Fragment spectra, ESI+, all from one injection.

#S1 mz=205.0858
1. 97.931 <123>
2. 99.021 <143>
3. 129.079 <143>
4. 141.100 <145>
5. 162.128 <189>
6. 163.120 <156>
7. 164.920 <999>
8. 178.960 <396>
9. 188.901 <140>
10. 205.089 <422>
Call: Likely inorganic or metal-containing ion. This scan alone may not settle the call. Retention 11.5 min.

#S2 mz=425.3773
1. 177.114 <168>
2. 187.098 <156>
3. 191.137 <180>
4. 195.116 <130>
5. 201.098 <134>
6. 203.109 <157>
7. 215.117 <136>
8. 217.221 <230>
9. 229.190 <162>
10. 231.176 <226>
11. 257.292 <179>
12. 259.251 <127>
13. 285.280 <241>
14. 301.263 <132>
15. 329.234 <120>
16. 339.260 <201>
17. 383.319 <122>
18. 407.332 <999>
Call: No confident match or formula. Retention 11.3 min.

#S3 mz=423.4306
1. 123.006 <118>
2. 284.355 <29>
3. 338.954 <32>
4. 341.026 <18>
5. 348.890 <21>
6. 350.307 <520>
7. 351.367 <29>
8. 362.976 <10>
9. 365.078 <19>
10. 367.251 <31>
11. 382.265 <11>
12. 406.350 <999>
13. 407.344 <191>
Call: Composition C27H55N2O+; not identified further. This scan alone may not settle the call. Much of the strong signal is not assigned to this ion. Retention 11.0 min.

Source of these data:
Organism or sample type: Homo sapiens
Mass spectrometer: LTQ Orbitrap Velos
Time: 48 h post infection
Method: positive ion mode lipidomics, LC-MS/MS
Strain: Huh7 cell line
Material: cultured cells (lipid extract)
Treatment: mock infection
Study: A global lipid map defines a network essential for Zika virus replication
Tags: lipidomics, Zika virus
MassIVE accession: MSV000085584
